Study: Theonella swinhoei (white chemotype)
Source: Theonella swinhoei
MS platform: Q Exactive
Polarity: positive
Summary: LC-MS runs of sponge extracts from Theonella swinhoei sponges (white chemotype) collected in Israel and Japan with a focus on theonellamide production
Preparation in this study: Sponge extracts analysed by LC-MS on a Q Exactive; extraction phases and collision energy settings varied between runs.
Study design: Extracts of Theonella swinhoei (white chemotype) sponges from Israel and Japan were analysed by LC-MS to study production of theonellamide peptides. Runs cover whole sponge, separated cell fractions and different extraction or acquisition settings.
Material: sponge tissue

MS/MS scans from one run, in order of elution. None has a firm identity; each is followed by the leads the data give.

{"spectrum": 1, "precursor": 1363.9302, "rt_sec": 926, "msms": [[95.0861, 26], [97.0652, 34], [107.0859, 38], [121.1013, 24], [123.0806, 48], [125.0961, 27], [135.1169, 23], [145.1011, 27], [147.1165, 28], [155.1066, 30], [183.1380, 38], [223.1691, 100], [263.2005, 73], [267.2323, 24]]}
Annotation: Ion formula probably C76H131O20+. Confidence 0.75.

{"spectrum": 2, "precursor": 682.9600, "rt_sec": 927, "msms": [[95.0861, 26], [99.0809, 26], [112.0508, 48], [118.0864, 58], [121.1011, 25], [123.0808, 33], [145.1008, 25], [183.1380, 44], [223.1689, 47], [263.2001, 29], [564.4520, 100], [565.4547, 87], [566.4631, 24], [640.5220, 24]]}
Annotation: Fragments with one fitting formula: 123.0808 C8H11O+, 118.0864 C5H12NO2+, 112.0508 C4H6N3O+, 99.0809 C6H11O+, 95.0861 C7H11+.

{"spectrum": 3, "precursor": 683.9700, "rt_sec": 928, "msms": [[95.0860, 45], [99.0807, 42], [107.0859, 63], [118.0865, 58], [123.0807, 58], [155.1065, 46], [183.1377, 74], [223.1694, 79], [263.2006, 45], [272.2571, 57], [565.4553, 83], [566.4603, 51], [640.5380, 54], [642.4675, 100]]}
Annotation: Fragments with one fitting formula: 123.0807 C8H11O+, 118.0865 C5H12NO2+, 107.0859 C8H11+, 99.0807 C6H11O+, 95.0860 C7H11+.

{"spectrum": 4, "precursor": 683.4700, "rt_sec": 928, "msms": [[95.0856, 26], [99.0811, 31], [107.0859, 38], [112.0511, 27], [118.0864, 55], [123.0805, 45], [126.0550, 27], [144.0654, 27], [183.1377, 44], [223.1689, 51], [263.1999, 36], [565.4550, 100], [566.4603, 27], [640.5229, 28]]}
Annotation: Fragments with one fitting formula: 144.0654 C6H10NO3+, 118.0864 C5H12NO2+, 112.0511 C4H6N3O+, 107.0859 C8H11+, 99.0811 C6H11O+.

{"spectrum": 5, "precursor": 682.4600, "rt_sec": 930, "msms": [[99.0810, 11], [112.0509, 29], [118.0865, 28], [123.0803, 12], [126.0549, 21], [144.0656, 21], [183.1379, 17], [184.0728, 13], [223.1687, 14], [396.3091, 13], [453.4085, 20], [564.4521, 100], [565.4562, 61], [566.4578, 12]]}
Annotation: Fragments with one fitting formula: 144.0656 C6H10NO3+, 118.0865 C5H12NO2+, 112.0509 C4H6N3O+, 99.0810 C6H11O+.

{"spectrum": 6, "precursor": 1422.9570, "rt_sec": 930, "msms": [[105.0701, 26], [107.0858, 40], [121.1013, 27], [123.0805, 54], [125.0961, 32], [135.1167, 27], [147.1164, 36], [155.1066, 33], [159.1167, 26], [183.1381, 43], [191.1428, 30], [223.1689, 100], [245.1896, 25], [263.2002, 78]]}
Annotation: Fragments with one fitting formula: 135.1167 C10H15+, 121.1013 C9H13+, 107.0858 C8H11+, 105.0701 C8H9+.

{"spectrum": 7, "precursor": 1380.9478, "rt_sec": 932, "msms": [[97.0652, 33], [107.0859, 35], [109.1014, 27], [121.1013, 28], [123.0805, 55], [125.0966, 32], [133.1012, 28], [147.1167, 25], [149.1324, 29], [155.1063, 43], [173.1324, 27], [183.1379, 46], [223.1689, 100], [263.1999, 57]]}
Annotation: Ion formula probably C76H134NO20+. Confidence 0.78.

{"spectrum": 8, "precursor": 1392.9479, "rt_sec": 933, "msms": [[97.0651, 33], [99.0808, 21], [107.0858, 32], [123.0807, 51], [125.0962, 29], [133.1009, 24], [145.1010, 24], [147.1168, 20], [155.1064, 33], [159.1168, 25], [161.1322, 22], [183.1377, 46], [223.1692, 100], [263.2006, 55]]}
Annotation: Likely formula C77H130O20 ([M+NH4]+, ion C77H134NO20+). Confidence 0.77.
Possible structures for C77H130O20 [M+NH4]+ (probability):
COC1CC(C)OC(CCC(C)C(O)C(C)C2CC(O)CC(O)C(C)C(OC)CC3CC=CC(CC(O)CC=C(C)C=CC(=O)OC(C(C)CCC4CC(OC)CC(C)O4)C(C)C(O)C(C)C(O)CC(O)C(C)C(OC)CC4CC=CC(CC(O)CC=C(C)C=CC(=O)O2)O4)O3)C1, p=0.07
swinholide G, COC1CC(C)OC(CCC(C)C(O)C(C)C2CC(O)CC(O)C(C)C(OC)CC3CC=CC(CC(O)CC=C(C)C=CC(=O)OC(C(C)C(O)C(C)CCC4CC(OC)CC(C)O4)C(C)C(O)CC(O)C(C)C(OC)CC4CC=CC(CC(O)CC=C(C)C=CC(=O)O2)O4)O3)C1, p=0.04
none of these, p=0.89

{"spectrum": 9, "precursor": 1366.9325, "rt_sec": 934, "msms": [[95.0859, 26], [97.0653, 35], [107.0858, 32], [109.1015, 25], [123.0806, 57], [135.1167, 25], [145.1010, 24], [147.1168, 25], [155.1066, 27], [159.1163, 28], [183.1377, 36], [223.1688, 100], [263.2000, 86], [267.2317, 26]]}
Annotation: Fragments with one fitting formula: 147.1168 C11H15+, 135.1167 C10H15+, 107.0858 C8H11+, 97.0653 C6H9O+, 95.0859 C7H11+.

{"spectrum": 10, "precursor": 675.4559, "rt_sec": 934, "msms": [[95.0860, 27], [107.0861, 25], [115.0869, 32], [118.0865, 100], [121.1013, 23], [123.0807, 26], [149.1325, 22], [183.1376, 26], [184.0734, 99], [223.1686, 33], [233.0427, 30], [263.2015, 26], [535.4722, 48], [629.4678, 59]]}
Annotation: Fragments with one fitting formula: 123.0807 C8H11O+, 118.0865 C5H12NO2+, 115.0869 C5H11N2O+, 107.0861 C8H11+, 95.0860 C7H11+.

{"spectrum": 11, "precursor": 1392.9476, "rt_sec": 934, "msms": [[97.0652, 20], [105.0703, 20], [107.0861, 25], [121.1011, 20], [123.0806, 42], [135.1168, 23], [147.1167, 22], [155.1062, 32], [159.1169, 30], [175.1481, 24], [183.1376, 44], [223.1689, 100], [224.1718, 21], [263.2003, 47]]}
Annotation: Ion formula probably C77H134NO20+. Confidence 0.78.

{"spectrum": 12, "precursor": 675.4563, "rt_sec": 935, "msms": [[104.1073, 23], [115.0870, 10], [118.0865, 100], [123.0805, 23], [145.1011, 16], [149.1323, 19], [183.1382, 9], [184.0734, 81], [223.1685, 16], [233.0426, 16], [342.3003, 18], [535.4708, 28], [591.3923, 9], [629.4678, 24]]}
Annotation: Fragments with one fitting formula: 145.1011 C11H13+, 118.0865 C5H12NO2+, 115.0870 C5H11N2O+, 104.1073 C5H14NO+.

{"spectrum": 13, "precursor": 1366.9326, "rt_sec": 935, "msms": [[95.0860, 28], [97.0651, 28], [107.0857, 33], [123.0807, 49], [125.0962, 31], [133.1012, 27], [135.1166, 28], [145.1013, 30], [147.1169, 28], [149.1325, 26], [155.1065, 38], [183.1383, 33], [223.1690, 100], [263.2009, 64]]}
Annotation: Fragments with one fitting formula: 145.1013 C11H13+, 123.0807 C8H11O+, 107.0857 C8H11+, 97.0651 C6H9O+, 95.0860 C7H11+.

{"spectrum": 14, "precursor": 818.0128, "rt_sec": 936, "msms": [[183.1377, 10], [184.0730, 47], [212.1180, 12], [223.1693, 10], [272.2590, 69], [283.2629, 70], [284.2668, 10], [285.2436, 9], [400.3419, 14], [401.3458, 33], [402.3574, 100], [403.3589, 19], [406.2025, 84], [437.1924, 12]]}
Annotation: No annotation.

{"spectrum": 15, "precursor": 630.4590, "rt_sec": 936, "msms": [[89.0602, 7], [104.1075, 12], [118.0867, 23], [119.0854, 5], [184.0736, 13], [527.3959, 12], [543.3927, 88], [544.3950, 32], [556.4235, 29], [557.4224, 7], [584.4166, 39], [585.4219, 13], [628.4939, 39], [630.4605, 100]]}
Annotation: Fragments with one fitting formula: 119.0854 C9H11+, 118.0867 C5H12NO2+, 104.1075 C5H14NO+, 89.0602 C4H9O2+.

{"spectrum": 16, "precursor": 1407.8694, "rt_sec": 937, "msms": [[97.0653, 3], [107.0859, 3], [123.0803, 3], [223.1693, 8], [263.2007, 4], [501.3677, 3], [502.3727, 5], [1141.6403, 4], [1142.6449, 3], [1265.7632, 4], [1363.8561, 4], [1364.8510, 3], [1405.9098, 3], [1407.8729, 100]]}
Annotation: Fragments with one fitting formula: 107.0859 C8H11+, 97.0653 C6H9O+.

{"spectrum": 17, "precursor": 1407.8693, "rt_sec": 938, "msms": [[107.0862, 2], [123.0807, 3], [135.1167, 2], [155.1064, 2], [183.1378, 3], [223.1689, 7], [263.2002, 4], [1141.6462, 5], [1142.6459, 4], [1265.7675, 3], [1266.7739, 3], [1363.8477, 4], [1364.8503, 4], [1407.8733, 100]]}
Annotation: Fragments with one fitting formula: 135.1167 C10H15+, 107.0862 C8H11+.

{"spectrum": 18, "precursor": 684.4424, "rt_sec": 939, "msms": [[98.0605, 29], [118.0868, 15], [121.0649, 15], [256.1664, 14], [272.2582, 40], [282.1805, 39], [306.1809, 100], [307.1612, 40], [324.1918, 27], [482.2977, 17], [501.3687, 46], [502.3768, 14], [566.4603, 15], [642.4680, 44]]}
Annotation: Fragments with one fitting formula: 118.0868 C5H12NO2+, 98.0605 C5H8NO+.

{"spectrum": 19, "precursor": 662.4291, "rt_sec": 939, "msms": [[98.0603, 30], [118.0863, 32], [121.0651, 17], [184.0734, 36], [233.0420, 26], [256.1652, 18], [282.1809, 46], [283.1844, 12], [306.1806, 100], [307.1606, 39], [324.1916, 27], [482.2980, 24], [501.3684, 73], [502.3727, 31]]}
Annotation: Fragments with one fitting formula: 121.0651 C8H9O+, 118.0863 C5H12NO2+, 98.0603 C5H8NO+.

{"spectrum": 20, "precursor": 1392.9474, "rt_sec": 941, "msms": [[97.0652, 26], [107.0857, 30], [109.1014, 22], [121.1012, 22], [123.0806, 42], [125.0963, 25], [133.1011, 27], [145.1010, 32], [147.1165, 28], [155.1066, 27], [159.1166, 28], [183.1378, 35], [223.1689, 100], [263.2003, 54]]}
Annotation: Ion formula probably C77H134NO20+. Confidence 0.78.

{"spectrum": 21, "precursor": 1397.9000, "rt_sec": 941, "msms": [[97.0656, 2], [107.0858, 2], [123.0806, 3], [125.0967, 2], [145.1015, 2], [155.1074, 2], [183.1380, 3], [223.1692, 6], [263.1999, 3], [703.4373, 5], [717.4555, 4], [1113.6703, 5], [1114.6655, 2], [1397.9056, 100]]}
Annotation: Likely formula C77H130O20 ([M+Na]+, ion C77H130NaO20+). Another ion of the same compound would help confirm this. Confidence 0.72.

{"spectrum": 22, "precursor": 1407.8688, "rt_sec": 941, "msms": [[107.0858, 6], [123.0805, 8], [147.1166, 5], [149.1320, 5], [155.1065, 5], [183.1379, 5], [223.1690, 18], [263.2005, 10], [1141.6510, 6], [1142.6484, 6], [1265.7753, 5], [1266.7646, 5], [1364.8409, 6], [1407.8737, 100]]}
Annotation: Fragments with one fitting formula: 107.0858 C8H11+.

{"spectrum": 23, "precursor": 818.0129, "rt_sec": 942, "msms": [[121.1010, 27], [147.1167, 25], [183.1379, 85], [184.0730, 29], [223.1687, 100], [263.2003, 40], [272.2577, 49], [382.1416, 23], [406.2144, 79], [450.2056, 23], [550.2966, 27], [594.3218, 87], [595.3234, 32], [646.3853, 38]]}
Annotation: Fragments with one fitting formula: 121.1010 C9H13+.

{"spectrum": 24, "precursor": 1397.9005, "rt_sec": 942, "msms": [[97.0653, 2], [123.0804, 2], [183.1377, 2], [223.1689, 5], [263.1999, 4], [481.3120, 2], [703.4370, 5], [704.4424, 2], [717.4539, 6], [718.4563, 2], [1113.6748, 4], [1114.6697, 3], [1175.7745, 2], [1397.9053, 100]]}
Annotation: Ion formula probably C77H130NaO20+. A better scan would help confirm this. Confidence 0.81.

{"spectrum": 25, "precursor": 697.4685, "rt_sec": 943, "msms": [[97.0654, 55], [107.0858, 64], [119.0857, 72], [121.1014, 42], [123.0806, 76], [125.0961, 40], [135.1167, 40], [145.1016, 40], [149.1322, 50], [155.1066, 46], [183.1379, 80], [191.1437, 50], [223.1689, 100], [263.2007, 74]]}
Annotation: Fragments with one fitting formula: 145.1016 C11H13+, 121.1014 C9H13+, 119.0857 C9H11+, 107.0858 C8H11+, 97.0654 C6H9O+.

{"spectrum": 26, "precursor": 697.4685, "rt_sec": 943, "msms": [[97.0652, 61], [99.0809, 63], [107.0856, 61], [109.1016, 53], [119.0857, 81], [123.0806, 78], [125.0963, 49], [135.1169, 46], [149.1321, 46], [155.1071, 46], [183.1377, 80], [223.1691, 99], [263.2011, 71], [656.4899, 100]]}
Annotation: Fragments with one fitting formula: 119.0857 C9H11+, 109.1016 C8H13+, 107.0856 C8H11+, 99.0809 C6H11O+, 97.0652 C6H9O+.

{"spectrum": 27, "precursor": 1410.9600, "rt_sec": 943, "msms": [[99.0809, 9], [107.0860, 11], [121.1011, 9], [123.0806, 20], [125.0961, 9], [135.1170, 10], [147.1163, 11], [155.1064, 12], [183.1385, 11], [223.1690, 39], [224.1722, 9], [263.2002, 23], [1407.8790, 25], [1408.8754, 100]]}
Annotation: Ion formula probably C77H136NO21+. Another ion of the same compound would help confirm this.

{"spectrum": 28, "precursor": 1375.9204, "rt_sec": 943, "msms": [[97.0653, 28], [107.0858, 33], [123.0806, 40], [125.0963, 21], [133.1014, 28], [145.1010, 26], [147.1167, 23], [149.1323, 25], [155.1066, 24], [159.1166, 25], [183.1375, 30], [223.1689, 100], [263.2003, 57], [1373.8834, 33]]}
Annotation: Ion formula probably C77H131O20+. Confidence 0.83.

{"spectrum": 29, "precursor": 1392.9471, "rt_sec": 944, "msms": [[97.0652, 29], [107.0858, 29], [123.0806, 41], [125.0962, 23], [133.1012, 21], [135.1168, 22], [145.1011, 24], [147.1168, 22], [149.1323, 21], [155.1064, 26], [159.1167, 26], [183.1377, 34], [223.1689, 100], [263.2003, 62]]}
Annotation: Ion formula probably C77H134NO20+. Confidence 0.78.
